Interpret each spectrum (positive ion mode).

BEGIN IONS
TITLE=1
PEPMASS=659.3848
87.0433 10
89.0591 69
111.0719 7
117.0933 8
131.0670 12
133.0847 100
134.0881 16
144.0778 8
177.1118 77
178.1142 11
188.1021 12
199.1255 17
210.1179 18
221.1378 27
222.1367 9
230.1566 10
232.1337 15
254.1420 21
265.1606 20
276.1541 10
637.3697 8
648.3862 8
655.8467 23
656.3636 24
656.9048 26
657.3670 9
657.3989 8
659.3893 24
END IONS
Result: Low-mass fragments fit 89.0591 C4H9O2+, 87.0433 C4H7O2+. Formula: undetermined. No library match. RT 222 s.

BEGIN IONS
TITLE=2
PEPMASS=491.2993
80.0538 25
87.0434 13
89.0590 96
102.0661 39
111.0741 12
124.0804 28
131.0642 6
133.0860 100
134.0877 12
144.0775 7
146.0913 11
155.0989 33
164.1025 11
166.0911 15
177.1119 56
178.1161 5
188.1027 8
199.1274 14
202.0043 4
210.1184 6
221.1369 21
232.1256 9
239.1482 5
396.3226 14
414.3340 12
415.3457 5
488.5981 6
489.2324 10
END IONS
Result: Best ion formula, uncertain: C28H43O7+. A better scan would help confirm this. RT 228 s.
Assigned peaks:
87.0434 = C4H7O2+
239.1482 = C10H23O6+

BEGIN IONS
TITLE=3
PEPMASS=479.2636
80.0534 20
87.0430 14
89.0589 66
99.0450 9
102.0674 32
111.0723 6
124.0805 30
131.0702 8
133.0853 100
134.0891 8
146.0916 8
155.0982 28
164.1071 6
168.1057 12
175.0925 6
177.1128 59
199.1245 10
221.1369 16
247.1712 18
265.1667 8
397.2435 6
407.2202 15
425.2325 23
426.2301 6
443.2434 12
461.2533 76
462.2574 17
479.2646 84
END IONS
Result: Best ion formula, uncertain: C26H39O8+. RT 227 s.
Assigned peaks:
87.0430 = C4H7O2+
89.0589 = C4H9O2+
131.0702 = C6H11O3+
133.0853 = C6H13O3+
177.1128 = C8H17O4+
221.1369 = C10H21O5+
407.2202 = C26H31O4+ (loss of H8O4)
425.2325 = C26H33O5+ (loss of 3 H2O)
443.2434 = C26H35O6+ (loss of 2 H2O)
461.2533 = C26H37O7+ (loss of H2O)
479.2646 = C26H39O8+ (precursor)

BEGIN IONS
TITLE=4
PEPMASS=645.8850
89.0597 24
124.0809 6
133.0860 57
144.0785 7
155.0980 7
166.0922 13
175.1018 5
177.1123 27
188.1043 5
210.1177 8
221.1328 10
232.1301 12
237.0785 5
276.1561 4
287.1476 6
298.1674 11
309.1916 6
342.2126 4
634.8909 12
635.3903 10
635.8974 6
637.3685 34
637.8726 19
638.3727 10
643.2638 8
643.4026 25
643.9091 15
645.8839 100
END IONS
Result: Low-mass fragments fit 133.0860 C6H13O3+, 89.0597 C4H9O2+. Formula: undetermined. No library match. RT 220 s.

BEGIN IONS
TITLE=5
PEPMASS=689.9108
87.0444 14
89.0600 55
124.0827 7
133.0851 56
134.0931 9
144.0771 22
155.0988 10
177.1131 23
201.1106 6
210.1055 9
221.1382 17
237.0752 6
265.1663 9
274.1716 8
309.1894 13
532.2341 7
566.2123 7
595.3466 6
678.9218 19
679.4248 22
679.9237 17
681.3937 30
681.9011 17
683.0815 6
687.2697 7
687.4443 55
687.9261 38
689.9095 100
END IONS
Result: Low-mass fragments fit 89.0600 C4H9O2+, 87.0444 C4H7O2+. Formula: undetermined. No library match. RT 224 s.

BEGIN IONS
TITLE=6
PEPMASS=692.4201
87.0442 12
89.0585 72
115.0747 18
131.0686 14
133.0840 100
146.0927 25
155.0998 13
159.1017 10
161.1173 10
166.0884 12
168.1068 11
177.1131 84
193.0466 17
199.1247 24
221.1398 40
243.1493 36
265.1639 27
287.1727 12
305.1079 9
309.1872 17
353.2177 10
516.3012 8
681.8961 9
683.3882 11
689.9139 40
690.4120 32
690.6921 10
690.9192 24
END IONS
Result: Best ion formula, uncertain: C34H62NO13+. A better scan would help confirm this. RT 226 s.

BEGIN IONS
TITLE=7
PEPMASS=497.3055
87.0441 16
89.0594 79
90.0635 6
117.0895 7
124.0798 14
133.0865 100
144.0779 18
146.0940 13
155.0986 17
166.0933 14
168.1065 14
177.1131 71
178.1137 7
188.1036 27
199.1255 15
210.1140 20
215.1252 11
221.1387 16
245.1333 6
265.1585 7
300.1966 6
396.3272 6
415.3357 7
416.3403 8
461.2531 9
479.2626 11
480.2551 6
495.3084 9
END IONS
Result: Low-mass fragments fit 133.0865 C6H13O3+, 89.0594 C4H9O2+, 87.0441 C4H7O2+. Formula: undetermined. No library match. RT 228 s.

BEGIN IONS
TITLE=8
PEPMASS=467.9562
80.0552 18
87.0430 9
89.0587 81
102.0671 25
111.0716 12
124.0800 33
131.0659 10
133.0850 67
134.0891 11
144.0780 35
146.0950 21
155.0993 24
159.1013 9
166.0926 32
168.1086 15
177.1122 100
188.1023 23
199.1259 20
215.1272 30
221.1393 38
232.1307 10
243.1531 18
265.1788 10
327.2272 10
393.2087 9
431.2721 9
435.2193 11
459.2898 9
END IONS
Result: Low-mass fragments fit 89.0587 C4H9O2+, 87.0430 C4H7O2+. Formula: undetermined. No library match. RT 225 s.

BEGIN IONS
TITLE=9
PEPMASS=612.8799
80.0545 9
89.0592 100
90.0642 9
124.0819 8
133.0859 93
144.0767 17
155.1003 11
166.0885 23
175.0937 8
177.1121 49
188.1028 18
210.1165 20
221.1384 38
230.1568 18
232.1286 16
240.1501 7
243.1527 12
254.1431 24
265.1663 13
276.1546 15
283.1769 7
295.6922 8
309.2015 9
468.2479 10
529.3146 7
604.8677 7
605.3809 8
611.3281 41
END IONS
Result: Low-mass fragments fit 133.0859 C6H13O3+, 89.0592 C4H9O2+. Formula: undetermined. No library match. RT 219 s.

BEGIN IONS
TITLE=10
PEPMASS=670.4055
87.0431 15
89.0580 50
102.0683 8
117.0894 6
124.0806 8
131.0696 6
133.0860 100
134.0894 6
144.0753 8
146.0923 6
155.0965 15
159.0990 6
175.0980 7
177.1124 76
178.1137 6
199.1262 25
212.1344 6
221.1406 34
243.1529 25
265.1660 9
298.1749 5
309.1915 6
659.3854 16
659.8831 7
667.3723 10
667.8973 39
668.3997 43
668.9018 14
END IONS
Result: Best ion formula, uncertain: C31H60NO14+. A better scan would help confirm this. RT 224 s.

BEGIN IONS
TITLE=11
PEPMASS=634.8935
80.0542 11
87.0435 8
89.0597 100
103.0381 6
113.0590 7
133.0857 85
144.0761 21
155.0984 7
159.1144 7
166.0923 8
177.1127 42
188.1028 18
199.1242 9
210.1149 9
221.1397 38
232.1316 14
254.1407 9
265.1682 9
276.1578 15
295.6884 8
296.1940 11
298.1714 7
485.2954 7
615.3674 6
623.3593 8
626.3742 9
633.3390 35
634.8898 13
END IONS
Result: Low-mass fragments fit 144.0761 C5H10N3O2+, 103.0381 C4H7O3+, 89.0597 C4H9O2+, 87.0435 C4H7O2+. Formula: undetermined. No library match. RT 221 s.

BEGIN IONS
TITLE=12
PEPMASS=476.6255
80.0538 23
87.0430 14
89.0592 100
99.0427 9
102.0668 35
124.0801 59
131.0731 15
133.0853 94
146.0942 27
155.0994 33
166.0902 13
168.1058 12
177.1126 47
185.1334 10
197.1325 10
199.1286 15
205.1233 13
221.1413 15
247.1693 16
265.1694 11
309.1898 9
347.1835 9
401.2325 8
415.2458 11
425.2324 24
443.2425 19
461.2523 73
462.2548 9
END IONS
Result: Low-mass fragments fit 89.0592 C4H9O2+, 87.0430 C4H7O2+. Formula: undetermined. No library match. RT 227 s.

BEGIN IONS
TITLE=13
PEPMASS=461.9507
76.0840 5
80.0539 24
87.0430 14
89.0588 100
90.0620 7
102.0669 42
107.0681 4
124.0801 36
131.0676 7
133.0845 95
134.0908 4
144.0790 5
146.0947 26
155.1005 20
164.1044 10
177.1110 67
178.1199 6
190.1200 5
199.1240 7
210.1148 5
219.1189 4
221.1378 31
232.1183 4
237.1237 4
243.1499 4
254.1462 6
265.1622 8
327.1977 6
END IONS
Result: Low-mass fragments fit 89.0588 C4H9O2+, 87.0430 C4H7O2+. Formula: undetermined. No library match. RT 226 s.

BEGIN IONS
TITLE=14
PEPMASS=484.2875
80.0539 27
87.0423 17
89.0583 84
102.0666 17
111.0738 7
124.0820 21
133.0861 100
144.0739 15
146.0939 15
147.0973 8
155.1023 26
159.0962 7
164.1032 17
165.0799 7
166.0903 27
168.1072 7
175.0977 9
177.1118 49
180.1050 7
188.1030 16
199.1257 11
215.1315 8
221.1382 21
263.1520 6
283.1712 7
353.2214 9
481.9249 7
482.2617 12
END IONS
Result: Likely [N-]=[N+]=NCCOCCOCCOCCOCCOCCOCCOCCOCCOCCO (C20H41N3O10, [M+H]+). RT 227 s.
Chance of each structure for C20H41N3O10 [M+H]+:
[N-]=[N+]=NCCOCCOCCOCCOCCOCCOCCOCCOCCOCCO, p=0.73
something else, p=0.27
Assigned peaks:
102.0666 = C3H8N3O+
133.0861 = C6H13O3+ from *CCOCCOCCO
164.1032 = C5H14N3O3+
177.1118 = C8H17O4+ from *CCOCCOCCOCCO
188.1030 = C7H14N3O3+ from *COCCOCCOCCN=[N+]=[N-]
221.1382 = C10H21O5+ from *CCOCCOCCOCCOCCO

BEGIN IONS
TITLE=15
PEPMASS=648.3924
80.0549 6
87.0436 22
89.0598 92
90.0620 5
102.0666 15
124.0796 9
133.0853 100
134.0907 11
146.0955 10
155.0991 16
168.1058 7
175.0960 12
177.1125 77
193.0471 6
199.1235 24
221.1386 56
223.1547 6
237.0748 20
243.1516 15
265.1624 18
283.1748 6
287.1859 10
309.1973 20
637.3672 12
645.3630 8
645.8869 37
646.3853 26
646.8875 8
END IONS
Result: Best ion formula, uncertain: C32H58NO12+. A better scan would help confirm this. RT 222 s.
Assigned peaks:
87.0436 = C4H7O2+
89.0598 = C4H9O2+
133.0853 = C6H13O3+
146.0955 = C10H12N+
175.0960 = C8H15O4+
177.1125 = C8H17O4+
221.1386 = C10H21O5+
223.1547 = C10H23O5+
237.0748 = C12H13O5+
265.1624 = C12H25O6+
283.1748 = C12H27O7+
287.1859 = C15H27O5+

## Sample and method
Organism or sample type: Homo sapiens
Instrument: maXis
Study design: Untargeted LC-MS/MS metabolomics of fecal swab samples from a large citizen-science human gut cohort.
Clinical group: unhealthy (not otherwise specified)
Extract: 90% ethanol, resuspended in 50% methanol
Material: feces
Title: AmericanGut3K dataset
